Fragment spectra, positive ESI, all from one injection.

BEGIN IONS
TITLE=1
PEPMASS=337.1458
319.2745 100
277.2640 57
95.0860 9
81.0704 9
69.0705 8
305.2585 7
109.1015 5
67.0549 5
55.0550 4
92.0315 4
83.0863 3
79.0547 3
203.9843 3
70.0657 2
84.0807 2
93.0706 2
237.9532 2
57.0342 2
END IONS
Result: By mass alone: 109.1015 C8H13+, 95.0860 C7H11+, 81.0704 C6H9+, 69.0705 C5H9+. Observed at 14.3 min.

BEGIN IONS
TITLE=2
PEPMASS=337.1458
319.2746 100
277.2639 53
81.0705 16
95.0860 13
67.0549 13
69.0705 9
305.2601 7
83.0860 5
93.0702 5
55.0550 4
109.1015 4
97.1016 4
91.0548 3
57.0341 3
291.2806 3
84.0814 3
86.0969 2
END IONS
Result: By mass alone: 95.0860 C7H11+, 83.0860 C6H11+, 81.0705 C6H9+, 69.0705 C5H9+, 67.0549 C5H7+. Observed at 14.3 min.

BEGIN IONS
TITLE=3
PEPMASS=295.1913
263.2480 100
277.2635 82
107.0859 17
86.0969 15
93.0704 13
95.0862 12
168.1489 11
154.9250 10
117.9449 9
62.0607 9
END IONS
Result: By mass alone: 107.0859 C8H11+, 95.0862 C7H11+, 93.0704 C7H9+, 86.0969 C5H12N+, 62.0607 C2H8NO+. Observed at 13.7 min.

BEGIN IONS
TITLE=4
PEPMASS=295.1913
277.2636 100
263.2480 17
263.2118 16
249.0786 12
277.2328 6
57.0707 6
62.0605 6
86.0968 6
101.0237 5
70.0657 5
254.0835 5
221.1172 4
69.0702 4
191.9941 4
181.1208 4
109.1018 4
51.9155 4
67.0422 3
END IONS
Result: By mass alone: 101.0237 C4H5O3+, 86.0968 C5H12N+, 70.0657 C4H8N+, 62.0605 C2H8NO+. Observed at 13.7 min.

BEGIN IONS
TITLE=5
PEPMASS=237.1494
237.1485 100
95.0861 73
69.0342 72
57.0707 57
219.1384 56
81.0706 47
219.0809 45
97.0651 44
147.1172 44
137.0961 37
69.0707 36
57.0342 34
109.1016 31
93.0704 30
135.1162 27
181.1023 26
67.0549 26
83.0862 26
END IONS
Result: The ion is C14H21O3+. A better scan would help confirm this. (p = 0.91). Observed at 13.9 min.
Annotated peaks: 57.0342 C3H5O+; 57.0707 C4H9+; 67.0549 C5H7+; 69.0342 C4H5O+; 69.0707 C5H9+; 81.0706 C6H9+; 83.0862 C6H11+; 93.0704 C7H9+; 95.0861 C7H11+; 97.0651 C6H9O+; 109.1016 C8H13+; 137.0961 C9H13O+; 147.1172 C11H15+ loss of C3H6O3; 219.1384 C14H19O2+ loss of H2O; 237.1485 C14H21O3+ precursor

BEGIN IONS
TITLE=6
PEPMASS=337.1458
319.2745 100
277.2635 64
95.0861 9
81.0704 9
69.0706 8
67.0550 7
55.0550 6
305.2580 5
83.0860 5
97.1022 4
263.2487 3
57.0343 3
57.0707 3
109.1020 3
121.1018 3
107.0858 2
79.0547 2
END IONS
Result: By mass alone: 95.0861 C7H11+, 81.0704 C6H9+, 69.0706 C5H9+, 67.0550 C5H7+. Observed at 14.3 min.

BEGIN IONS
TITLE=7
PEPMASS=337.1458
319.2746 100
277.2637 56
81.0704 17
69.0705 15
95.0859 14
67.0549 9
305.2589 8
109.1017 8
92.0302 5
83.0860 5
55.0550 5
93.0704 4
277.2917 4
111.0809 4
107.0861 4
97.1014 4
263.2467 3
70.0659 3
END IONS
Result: By mass alone: 109.1017 C8H13+, 95.0859 C7H11+, 81.0704 C6H9+, 69.0705 C5H9+, 67.0549 C5H7+. Observed at 14.3 min.

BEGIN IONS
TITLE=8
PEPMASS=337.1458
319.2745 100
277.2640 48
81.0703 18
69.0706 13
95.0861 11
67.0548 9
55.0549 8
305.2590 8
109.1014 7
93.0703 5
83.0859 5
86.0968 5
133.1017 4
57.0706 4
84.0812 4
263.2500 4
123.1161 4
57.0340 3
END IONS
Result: By mass alone: 109.1014 C8H13+, 95.0861 C7H11+, 81.0703 C6H9+, 69.0706 C5H9+, 67.0548 C5H7+, 55.0549 C4H7+. Observed at 14.3 min.

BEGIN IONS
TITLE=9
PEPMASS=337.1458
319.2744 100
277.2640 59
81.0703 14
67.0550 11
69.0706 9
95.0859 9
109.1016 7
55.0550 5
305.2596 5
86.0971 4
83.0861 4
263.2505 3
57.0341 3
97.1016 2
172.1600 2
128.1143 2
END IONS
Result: By mass alone: 109.1016 C8H13+, 95.0859 C7H11+, 81.0703 C6H9+, 69.0706 C5H9+, 67.0550 C5H7+. Observed at 14.3 min.

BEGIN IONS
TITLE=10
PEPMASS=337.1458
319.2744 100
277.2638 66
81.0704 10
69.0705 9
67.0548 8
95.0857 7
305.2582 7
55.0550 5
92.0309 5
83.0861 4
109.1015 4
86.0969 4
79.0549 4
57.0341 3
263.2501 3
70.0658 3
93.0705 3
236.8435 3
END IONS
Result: By mass alone: 95.0857 C7H11+, 81.0704 C6H9+, 69.0705 C5H9+, 67.0548 C5H7+. Observed at 14.3 min.

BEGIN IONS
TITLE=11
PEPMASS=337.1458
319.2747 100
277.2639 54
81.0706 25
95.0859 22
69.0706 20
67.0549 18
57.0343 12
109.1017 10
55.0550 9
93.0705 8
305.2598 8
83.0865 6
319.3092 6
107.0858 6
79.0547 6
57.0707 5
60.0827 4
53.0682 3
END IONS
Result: By mass alone: 109.1017 C8H13+, 107.0858 C8H11+, 95.0859 C7H11+, 93.0705 C7H9+, 81.0706 C6H9+, 79.0547 C6H7+, 69.0706 C5H9+, 67.0549 C5H7+, 55.0550 C4H7+. Observed at 14.3 min.

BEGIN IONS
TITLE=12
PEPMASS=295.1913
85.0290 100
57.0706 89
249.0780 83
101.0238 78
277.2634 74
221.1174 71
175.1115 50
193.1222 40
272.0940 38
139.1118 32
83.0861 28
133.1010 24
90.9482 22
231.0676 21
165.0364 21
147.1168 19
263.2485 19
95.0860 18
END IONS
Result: By mass alone: 147.1168 C11H15+, 139.1118 C9H15O+, 133.1010 C10H13+, 101.0238 C4H5O3+, 95.0860 C7H11+, 85.0290 C4H5O2+, 83.0861 C6H11+, 57.0706 C4H9+. Observed at 13.8 min.

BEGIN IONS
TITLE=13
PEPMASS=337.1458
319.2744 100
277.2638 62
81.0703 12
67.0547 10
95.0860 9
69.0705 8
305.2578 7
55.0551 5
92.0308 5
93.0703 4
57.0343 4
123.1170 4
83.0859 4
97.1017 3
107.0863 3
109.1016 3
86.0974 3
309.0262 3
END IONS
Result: By mass alone: 95.0860 C7H11+, 81.0703 C6H9+, 69.0705 C5H9+, 67.0547 C5H7+. Observed at 14.3 min.

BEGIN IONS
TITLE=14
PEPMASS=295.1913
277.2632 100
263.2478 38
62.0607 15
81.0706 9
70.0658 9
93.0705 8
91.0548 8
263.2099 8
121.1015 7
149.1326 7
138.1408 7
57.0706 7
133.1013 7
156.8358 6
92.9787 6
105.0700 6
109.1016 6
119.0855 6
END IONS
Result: By mass alone: 149.1326 C11H17+, 133.1013 C10H13+, 121.1015 C9H13+, 119.0855 C9H11+, 109.1016 C8H13+, 105.0700 C8H9+, 93.0705 C7H9+, 91.0548 C7H7+, 81.0706 C6H9+, 70.0658 C4H8N+, 62.0607 C2H8NO+, 57.0706 C4H9+. Observed at 13.7 min.

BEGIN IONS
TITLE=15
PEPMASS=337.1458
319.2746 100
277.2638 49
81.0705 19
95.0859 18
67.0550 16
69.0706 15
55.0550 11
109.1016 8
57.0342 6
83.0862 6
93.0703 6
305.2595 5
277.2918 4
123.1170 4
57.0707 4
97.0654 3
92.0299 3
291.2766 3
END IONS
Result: By mass alone: 109.1016 C8H13+, 95.0859 C7H11+, 93.0703 C7H9+, 83.0862 C6H11+, 81.0705 C6H9+, 69.0706 C5H9+, 67.0550 C5H7+, 57.0342 C3H5O+. Observed at 14.4 min.

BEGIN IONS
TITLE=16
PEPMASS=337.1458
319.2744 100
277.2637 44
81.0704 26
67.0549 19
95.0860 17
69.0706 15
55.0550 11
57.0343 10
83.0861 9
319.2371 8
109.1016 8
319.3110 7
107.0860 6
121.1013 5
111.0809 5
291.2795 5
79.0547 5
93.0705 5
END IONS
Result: By mass alone: 121.1013 C9H13+, 111.0809 C7H11O+, 109.1016 C8H13+, 107.0860 C8H11+, 95.0860 C7H11+, 83.0861 C6H11+, 81.0704 C6H9+, 69.0706 C5H9+, 67.0549 C5H7+, 57.0343 C3H5O+. Observed at 14.3 min.

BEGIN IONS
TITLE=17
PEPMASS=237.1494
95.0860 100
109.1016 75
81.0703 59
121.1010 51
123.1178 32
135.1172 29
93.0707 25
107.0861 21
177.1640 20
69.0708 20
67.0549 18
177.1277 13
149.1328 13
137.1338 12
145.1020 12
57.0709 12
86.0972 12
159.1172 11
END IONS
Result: Neutral losses: C2H4O2 to 177.1277. By mass alone: 159.1172 C12H15+, 149.1328 C11H17+, 145.1020 C11H13+, 135.1172 C10H15+, 123.1178 C9H15+, 121.1010 C9H13+, 109.1016 C8H13+, 107.0861 C8H11+, 95.0860 C7H11+, 93.0707 C7H9+, 86.0972 C5H12N+, 81.0703 C6H9+, 67.0549 C5H7+. Observed at 13.7 min.

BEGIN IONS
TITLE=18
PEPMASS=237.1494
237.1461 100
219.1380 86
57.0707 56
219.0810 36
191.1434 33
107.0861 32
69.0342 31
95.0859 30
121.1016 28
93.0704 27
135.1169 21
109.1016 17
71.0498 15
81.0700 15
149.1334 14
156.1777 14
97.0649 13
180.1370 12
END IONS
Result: Neutral losses: CH2O2 to 191.1434. By mass alone: 149.1334 C11H17+, 135.1169 C10H15+, 121.1016 C9H13+, 109.1016 C8H13+, 107.0861 C8H11+, 97.0649 C6H9O+, 95.0859 C7H11+, 93.0704 C7H9+, 81.0700 C6H9+, 71.0498 C4H7O+, 69.0342 C4H5O+. Observed at 13.9 min.

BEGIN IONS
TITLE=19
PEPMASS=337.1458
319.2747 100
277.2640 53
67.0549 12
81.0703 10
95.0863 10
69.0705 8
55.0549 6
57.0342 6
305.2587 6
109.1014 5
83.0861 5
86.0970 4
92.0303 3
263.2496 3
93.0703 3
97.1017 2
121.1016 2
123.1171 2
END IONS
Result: By mass alone: 109.1014 C8H13+, 95.0863 C7H11+, 81.0703 C6H9+, 69.0705 C5H9+, 67.0549 C5H7+, 57.0342 C3H5O+, 55.0549 C4H7+. Observed at 14.3 min.

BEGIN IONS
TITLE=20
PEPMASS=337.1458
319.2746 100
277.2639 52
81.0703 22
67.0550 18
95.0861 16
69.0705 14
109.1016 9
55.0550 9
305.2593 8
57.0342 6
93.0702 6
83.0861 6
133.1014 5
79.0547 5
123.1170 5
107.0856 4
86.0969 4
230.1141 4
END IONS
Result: By mass alone: 133.1014 C10H13+, 109.1016 C8H13+, 95.0861 C7H11+, 93.0702 C7H9+, 83.0861 C6H11+, 81.0703 C6H9+, 69.0705 C5H9+, 67.0550 C5H7+, 57.0342 C3H5O+, 55.0550 C4H7+. Observed at 14.3 min.

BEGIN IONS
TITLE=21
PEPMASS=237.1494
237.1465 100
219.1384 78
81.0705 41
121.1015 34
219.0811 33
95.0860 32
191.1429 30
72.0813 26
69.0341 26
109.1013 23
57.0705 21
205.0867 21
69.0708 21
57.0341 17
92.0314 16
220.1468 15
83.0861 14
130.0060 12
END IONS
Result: Best ion formula, uncertain: C14H21O3+. A better scan would help confirm this. (p = 0.88). Observed at 13.9 min.
Annotated peaks: 57.0341 C3H5O+; 57.0705 C4H9+; 69.0341 C4H5O+; 69.0708 C5H9+; 81.0705 C6H9+; 83.0861 C6H11+; 95.0860 C7H11+; 109.1013 C8H13+; 121.1015 C9H13+; 191.1429 C13H19O+ loss of CH2O2; 219.1384 C14H19O2+ loss of H2O; 220.1468 C14H20O2+•; 237.1465 C14H21O3+ precursor

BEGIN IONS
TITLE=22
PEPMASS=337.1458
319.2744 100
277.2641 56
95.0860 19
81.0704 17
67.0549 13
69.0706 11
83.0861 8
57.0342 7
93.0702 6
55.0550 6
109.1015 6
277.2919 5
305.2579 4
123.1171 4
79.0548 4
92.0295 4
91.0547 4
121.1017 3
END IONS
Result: By mass alone: 109.1015 C8H13+, 95.0860 C7H11+, 93.0702 C7H9+, 83.0861 C6H11+, 81.0704 C6H9+, 69.0706 C5H9+, 67.0549 C5H7+, 57.0342 C3H5O+. Observed at 14.4 min.

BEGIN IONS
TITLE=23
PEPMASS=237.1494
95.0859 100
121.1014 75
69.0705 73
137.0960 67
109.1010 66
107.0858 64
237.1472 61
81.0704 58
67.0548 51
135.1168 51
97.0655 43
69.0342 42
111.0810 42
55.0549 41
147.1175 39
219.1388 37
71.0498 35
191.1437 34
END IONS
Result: The ion is C14H21O3+. A better scan would help confirm this. (p = 0.95). Observed at 13.9 min.
Annotated peaks: 55.0549 C4H7+; 67.0548 C5H7+; 69.0342 C4H5O+; 69.0705 C5H9+; 71.0498 C4H7O+; 81.0704 C6H9+; 95.0859 C7H11+; 97.0655 C6H9O+; 107.0858 C8H11+; 109.1010 C8H13+; 111.0810 C7H11O+; 121.1014 C9H13+; 135.1168 C10H15+; 137.0960 C9H13O+; 147.1175 C11H15+ loss of C3H6O3; 191.1437 C13H19O+ loss of CH2O2; 219.1388 C14H19O2+ loss of H2O; 237.1472 C14H21O3+ precursor

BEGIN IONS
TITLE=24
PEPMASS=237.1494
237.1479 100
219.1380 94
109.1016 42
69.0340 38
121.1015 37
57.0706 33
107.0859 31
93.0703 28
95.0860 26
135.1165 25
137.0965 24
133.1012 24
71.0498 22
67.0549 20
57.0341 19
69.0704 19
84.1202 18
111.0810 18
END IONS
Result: The ion is C14H21O3+. A better scan would help confirm this. (p = 0.91). Observed at 13.9 min.
Annotated peaks: 57.0341 C3H5O+; 57.0706 C4H9+; 67.0549 C5H7+; 69.0340 C4H5O+; 69.0704 C5H9+; 71.0498 C4H7O+; 93.0703 C7H9+; 95.0860 C7H11+; 107.0859 C8H11+; 109.1016 C8H13+; 111.0810 C7H11O+; 121.1015 C9H13+; 133.1012 C10H13+; 135.1165 C10H15+; 137.0965 C9H13O+; 219.1380 C14H19O2+ loss of H2O; 237.1479 C14H21O3+ precursor

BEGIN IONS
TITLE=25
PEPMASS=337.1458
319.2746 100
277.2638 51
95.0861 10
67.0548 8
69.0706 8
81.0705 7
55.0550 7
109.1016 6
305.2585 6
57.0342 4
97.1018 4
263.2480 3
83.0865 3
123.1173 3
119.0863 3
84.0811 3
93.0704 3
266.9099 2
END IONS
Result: By mass alone: 109.1016 C8H13+, 95.0861 C7H11+, 81.0705 C6H9+, 69.0706 C5H9+, 67.0548 C5H7+, 55.0550 C4H7+. Observed at 14.3 min.

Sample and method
Organism or sample type: Caenorhabditis elegans
MS platform: Q Exactive HF
This injection: material: spent medium (exo-metabolome); method: MS2 acquisition: prm; genotype: wild type (N2)
Data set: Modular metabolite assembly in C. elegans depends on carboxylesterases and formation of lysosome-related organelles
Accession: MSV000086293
